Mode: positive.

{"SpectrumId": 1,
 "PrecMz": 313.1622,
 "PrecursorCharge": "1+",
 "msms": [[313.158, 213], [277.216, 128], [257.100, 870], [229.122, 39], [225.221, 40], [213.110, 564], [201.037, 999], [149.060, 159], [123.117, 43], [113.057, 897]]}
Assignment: Ion C14H26NaO6+, likely [M+Na]+ of C14H26O6; structure open. Confidence 0.74. Eluted at 738 s.
Chance of each structure for C14H26O6 [M+Na]+: CC(C)(C)OC(=O)OCCCCOC(=O)OC(C)(C)C (in silico) (0.14); not listed (0.86)

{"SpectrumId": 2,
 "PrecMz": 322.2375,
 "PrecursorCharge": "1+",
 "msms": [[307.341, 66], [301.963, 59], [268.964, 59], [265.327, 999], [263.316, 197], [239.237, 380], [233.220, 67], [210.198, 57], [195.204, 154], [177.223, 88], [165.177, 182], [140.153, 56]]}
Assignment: Ion formula probably C19H32NO3+. Eluted at 735 s.

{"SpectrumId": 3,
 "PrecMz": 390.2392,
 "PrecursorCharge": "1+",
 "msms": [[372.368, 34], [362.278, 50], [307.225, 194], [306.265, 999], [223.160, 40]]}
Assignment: Ion formula probably C21H32N3O4+. A better scan would help confirm this. Some main peaks are unassigned, so the spectrum may be mixed. Eluted at 753 s.

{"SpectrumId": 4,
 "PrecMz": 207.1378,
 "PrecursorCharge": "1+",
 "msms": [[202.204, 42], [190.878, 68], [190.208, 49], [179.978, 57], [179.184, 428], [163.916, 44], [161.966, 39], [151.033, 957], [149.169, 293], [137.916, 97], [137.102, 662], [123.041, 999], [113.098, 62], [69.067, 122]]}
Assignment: Ion formula probably C13H19O2+. A better scan would help confirm this. Some main peaks are unassigned, so the spectrum may be mixed. Eluted at 711 s.

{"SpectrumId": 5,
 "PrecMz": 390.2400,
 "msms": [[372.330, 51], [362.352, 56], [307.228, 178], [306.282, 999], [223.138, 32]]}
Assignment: Ion formula probably C21H32N3O4+. A better scan would help confirm this. Some main peaks are unassigned, so the spectrum may be mixed. Eluted at 692 s.

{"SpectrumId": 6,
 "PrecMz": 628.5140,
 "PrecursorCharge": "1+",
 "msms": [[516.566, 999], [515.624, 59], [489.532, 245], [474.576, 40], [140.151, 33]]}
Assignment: Reads as inorganic or metal-containing ion. A better scan would help confirm this. Confidence 0.77. Eluted at 760 s.

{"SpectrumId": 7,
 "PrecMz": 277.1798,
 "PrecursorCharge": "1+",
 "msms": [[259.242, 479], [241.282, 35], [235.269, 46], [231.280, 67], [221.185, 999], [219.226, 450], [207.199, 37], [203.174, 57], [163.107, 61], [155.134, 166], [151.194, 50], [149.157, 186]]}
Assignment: Composition C17H25O3+; not identified further. A better scan would help confirm this. Some main peaks are unassigned, so the spectrum may be mixed. Eluted at 735 s.

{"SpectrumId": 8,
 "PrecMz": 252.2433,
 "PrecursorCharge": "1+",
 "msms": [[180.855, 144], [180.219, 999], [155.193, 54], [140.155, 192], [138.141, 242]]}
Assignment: Composition C15H30N3+; not identified further. A better scan would help confirm this. Some main peaks are unassigned, so the spectrum may be mixed. Eluted at 747 s.

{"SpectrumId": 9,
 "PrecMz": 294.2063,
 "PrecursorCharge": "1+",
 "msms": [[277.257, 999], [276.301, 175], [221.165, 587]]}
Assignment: Ion formula probably C17H28NO3+. Some main peaks are unassigned, so the spectrum may be mixed. Eluted at 724 s.

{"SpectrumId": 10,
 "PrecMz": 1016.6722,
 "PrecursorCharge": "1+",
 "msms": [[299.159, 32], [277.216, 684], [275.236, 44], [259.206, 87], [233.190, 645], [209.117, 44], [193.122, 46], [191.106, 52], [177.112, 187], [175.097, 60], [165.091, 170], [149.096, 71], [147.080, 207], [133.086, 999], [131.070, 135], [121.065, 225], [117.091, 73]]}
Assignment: Ion C50H98NO19+, likely [M+NH4]+ of C50H94O19; structure open. Confidence 0.73. Eluted at 761 s.
Chance of each structure for C50H94O19 [M+NH4]+: CC(C)(C)CC(C)(C)c1ccc(OCCOCCOCCOCCOCCOCCOCCOCCOCCOCCOCCOCCOCCOCCOCCOCCOCCOCCO)cc1 (0.30); CCCCCCCCc1ccc(OCCOCCOCCOCCOCCOCCOCCOCCOCCOCCOCCOCCOCCOCCOCCOCCOCCOCCO)cc1 (0.28); not listed (0.42)

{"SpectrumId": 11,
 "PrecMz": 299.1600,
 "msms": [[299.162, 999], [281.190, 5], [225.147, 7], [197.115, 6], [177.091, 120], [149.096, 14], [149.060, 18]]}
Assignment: Tentative formulas, best first: C14H23N2O5+ (72% of fragment height). Eluted at 760 s.

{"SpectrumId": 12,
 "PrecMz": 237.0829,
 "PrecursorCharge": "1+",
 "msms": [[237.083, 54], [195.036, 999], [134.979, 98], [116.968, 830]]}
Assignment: Reads as calcium adduct ion (CaC8H21O3S+). Confidence 0.93. Eluted at 715 s.

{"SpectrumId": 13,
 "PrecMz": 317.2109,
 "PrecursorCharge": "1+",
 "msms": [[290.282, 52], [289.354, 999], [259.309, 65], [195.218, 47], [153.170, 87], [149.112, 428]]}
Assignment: Composition C20H29O3+; not identified further. A better scan would help confirm this. Some main peaks are unassigned, so the spectrum may be mixed. Eluted at 737 s.

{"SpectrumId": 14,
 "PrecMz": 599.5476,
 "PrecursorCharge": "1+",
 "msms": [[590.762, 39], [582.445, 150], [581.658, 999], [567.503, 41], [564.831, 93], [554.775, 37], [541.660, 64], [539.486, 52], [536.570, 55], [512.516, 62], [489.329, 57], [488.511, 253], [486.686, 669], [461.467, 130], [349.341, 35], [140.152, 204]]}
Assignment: Reads as inorganic or metal-containing ion. Confidence 0.65. Eluted at 742 s.

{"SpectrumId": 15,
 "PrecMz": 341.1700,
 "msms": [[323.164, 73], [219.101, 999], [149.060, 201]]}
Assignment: Ion formula probably C16H25N2O6+. Confidence 0.61. Eluted at 757 s.

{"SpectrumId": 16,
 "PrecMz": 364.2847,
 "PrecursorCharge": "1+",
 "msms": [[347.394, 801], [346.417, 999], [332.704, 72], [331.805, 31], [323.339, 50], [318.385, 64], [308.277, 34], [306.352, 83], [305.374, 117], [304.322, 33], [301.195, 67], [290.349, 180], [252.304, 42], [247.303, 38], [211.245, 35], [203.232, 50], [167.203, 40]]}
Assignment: Ion formula probably C22H38NO3+. A better scan would help confirm this. Some main peaks are unassigned, so the spectrum may be mixed. Eluted at 730 s.

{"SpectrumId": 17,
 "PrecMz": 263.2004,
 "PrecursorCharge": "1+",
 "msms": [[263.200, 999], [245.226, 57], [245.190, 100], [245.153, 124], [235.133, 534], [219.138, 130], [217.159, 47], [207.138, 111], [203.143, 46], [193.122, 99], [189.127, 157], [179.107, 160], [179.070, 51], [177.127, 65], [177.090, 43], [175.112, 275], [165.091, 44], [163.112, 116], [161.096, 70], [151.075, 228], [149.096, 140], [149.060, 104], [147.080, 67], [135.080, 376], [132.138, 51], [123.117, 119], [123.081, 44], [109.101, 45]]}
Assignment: Ion formula probably C17H27O2+. Confidence 0.89. Eluted at 707 s.

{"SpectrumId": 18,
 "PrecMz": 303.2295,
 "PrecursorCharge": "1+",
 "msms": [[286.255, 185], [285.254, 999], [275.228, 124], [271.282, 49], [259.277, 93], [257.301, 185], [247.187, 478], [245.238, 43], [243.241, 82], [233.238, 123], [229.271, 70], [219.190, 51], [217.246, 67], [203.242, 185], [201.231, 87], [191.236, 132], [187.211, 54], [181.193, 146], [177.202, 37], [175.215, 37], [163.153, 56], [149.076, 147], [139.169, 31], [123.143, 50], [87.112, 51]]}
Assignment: Ion formula probably C18H32NaO2+. Another ion of the same compound would help confirm this. Eluted at 745 s.

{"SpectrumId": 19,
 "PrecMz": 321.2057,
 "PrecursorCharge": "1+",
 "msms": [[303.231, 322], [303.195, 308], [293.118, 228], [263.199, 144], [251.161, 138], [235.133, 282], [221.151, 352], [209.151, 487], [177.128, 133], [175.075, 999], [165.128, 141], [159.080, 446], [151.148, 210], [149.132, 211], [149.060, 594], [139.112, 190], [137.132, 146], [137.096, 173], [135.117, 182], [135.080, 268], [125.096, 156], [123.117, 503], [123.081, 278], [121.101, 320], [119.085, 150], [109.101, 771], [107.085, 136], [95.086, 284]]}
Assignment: Ion formula probably C19H29O4+. Confidence 0.81. Eluted at 709 s.

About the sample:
Organism: Homo sapiens
MS platform: LTQ Orbitrap Velos
Preparation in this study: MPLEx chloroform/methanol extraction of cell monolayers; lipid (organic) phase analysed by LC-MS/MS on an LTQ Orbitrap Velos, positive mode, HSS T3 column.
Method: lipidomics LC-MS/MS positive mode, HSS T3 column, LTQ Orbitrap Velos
Treatment: icMERS-CoV infection
Material: primary human airway epithelial cells
Time: 12 h
Data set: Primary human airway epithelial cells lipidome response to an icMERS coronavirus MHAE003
